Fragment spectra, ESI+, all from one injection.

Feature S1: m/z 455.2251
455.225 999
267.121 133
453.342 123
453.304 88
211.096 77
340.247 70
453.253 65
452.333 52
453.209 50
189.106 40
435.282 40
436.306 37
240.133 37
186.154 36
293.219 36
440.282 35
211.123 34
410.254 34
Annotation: Best ion formula, uncertain: C21H36NaO9+. This ion alone may not settle the call. Elutes at 4.3 min.

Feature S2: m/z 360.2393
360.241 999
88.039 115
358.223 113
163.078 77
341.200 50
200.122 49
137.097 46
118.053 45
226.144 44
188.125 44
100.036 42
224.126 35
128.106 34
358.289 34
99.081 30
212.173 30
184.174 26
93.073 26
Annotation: Small ions: 88.039 C3H6NO2+. No formula scored well. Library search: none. Elutes at 4.3 min.

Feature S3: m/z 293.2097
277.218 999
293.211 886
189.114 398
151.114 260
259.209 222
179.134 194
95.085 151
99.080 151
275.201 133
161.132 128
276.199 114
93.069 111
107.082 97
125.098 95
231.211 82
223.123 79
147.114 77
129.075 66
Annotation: Best ion formula, uncertain: C18H29O3+. Elutes at 4.1 min.

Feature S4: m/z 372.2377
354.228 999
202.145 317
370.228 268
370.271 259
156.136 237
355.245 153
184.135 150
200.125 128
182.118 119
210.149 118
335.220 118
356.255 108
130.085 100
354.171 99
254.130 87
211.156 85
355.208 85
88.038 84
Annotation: Neutral losses: H2O to 354.228. Small ions: 88.038 C3H6NO2+. No formula scored well. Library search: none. Elutes at 4.5 min.

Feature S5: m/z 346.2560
214.144 999 C11H20NO3+
196.132 878
346.256 375 C18H36NO5+ (precursor)
189.113 309 C9H17O4+
125.095 196 C8H13O+
293.215 148
215.152 135
344.244 120
311.224 115 C18H31O4+
158.148 106
197.131 102
190.111 85
210.148 80
344.281 76
88.042 72
328.250 65 C18H34NO4+
94.074 64
113.097 58 C7H13O+
Annotation: Likely formula C18H35NO5 ([M+H]+, ion C18H36NO5+). (p = 0.81). Elutes at 4.1 min.

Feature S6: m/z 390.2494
390.249 999 C19H36NO7+ (precursor)
118.051 555 C4H8NO3+
130.051 113 C5H8NO3+
100.040 98 C4H6NO2+
218.140 63 C10H20NO4+
112.040 42 C5H6NO2+
148.058 39
102.053 33
88.041 24 C3H6NO2+
Annotation: Best ion formula, uncertain: C19H36NO7+. (p = 0.63). Elutes at 4.3 min.

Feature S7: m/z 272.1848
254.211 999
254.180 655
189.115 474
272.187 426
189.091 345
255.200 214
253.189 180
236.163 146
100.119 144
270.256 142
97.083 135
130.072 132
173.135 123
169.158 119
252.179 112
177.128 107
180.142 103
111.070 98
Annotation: Best ion formula, uncertain: C14H26NO4+. This scan alone may not settle the call. Much of the strong signal is not assigned to this ion. Elutes at 4.5 min.

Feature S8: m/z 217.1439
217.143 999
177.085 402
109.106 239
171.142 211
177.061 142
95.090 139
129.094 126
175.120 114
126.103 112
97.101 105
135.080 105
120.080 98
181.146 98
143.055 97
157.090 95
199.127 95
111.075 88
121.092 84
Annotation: Small ions: 97.101 C7H13+. No formula scored well. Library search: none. Elutes at 4.3 min.

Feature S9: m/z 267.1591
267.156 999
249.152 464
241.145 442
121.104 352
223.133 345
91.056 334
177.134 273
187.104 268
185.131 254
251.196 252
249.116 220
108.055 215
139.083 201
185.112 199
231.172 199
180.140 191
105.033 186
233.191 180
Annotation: Best ion formula, uncertain: C15H23O4+. Elutes at 4.5 min.

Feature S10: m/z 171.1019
171.102 999 C9H15O3+ (precursor)
99.046 232 C5H7O2+
107.084 191
125.097 162 C8H13O+
101.025 118 C4H5O3+
111.040 70
93.069 50 C7H9+
153.088 39
129.054 34 C6H9O3+
135.066 32
91.054 31 C7H7+
100.046 26
131.109 25
115.027 25
85.068 24
97.097 24
112.048 23
117.058 22
Annotation: Likely formula C9H14O3 ([M+H]+, ion C9H15O3+). This scan alone may not settle the call. (p = 0.82). Elutes at 4.1 min.
Candidates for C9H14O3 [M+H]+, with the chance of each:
  0.10 4-methoxy-2-propyl-2,3-dihydropyran-6-one, CCCC1CC(OC)=CC(=O)O1
  0.90 not listed

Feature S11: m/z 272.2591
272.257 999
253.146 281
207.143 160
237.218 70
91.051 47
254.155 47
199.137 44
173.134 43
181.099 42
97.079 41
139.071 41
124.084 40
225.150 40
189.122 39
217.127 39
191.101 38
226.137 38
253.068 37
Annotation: Best ion formula, uncertain: C16H34NO2+. This scan alone may not settle the call. Elutes at 4.2 min.

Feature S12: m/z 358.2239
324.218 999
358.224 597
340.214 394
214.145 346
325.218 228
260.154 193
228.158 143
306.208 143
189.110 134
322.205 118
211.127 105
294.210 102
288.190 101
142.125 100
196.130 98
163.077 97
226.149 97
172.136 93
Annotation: Best ion formula, uncertain: C18H32NO6+. This scan alone may not settle the call. Elutes at 4.1 min.

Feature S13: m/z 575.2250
337.106 999
261.109 356 C13H18NaO4+
338.110 155
262.117 72
573.384 43
Annotation: Best ion formula, uncertain: C31H36NaO9+. (p = 0.60). Elutes at 4.0 min.

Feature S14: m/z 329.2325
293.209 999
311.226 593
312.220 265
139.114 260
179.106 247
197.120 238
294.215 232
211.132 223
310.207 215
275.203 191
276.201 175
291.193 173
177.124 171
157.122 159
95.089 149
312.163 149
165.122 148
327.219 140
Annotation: Best ion formula, uncertain: C18H33O5+. Elutes at 4.5 min.

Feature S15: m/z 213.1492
195.139 999 C12H19O2+
213.149 588 C12H21O3+ (precursor)
149.133 383 C11H17+
177.130 356
159.118 220 C12H15+
196.142 218
135.114 140
93.071 134 C7H9+
95.086 132 C7H11+
107.086 132 C8H11+
195.091 109
133.104 100
150.061 93
111.080 80 C7H11O+
150.129 76
109.098 71
167.099 65
167.136 65
Annotation: Likely formula C12H20O3 ([M+H]+, ion C12H21O3+). This scan alone may not settle the call. (p = 0.73). Elutes at 4.1 min.

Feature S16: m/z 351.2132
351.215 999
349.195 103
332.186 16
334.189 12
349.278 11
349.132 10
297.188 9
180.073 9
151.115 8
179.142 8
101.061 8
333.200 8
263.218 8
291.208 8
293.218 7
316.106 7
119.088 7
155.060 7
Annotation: Best ion formula, uncertain: C20H31O5+. This scan alone may not settle the call. Elutes at 4.2 min.

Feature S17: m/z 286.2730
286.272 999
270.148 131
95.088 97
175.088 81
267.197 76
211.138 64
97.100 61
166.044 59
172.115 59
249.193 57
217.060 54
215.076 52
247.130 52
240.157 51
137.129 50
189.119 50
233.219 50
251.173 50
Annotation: Best ion formula, uncertain: C17H36NO2+. Elutes at 4.5 min.

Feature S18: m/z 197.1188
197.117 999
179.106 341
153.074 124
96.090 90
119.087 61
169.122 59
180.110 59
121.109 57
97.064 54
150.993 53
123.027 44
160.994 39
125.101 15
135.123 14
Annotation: Ion formula C11H17O3+; adduct and structure open. This scan alone may not settle the call. Elutes at 4.4 min.

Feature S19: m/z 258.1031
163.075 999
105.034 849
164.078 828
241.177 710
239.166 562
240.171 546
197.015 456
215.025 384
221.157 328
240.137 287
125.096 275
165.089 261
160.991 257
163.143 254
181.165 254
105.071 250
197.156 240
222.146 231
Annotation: No formula scored well. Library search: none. Elutes at 4.1 min.

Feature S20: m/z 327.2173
291.195 999 C18H27O3+
293.213 989
211.131 813 C12H19O3+
311.224 720
309.209 629 C18H29O4+
140.111 563
175.110 300 C12H15O+
275.202 272
95.084 266
292.202 260
115.076 245 C6H11O2+
251.171 244
263.202 191 C17H27O2+
327.221 190
189.116 189
93.071 182 C7H9+
209.118 173 C12H17O3+
163.115 172
Annotation: Best ion formula, uncertain: C18H31O5+. (p = 0.59). Elutes at 4.4 min.

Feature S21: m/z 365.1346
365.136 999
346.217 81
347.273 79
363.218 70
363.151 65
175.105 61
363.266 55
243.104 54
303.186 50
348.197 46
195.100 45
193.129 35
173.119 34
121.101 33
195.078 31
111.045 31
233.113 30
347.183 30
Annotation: Best ion formula, uncertain: C20H22NaO5+. This ion alone may not settle the call. Elutes at 4.2 min.

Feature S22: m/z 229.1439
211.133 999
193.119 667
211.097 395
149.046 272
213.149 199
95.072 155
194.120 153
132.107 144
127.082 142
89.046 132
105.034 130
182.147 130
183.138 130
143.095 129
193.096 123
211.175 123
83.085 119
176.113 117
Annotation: Best ion formula, uncertain: C12H21O4+. Elutes at 4.4 min.

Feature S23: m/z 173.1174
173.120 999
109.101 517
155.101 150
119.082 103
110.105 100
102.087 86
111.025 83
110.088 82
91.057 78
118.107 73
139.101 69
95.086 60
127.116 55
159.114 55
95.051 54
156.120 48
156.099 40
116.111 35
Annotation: Neutral losses: CH2O2 + H2O to 109.101. Small ions: 95.086 C7H11+. No formula scored well. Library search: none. Elutes at 4.2 min.

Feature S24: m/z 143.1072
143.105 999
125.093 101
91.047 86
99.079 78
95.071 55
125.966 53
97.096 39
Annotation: Best ion formula, uncertain: C8H15O2+. Elutes at 4.4 min.

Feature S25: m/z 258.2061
240.196 999 C14H26NO2+
258.206 976 C14H28NO3+ (precursor)
241.199 289
170.115 215
240.133 175
215.019 133
212.201 117 C13H26NO+
163.076 108
164.075 72
197.012 66
171.112 62
105.031 60
152.106 57
195.140 51
239.122 46
212.171 44
153.098 44
107.082 43
Annotation: Best ion formula, uncertain: C14H28NO3+. (p = 0.81). Elutes at 4.1 min.

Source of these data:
Organism or sample type: Homo sapiens
Acquired on: maXis
Extract: 80% methanol
Method: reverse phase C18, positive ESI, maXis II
Clinical group: deceased
Treatment: decomposition of donor body outdoors
Material: skin swab
Title: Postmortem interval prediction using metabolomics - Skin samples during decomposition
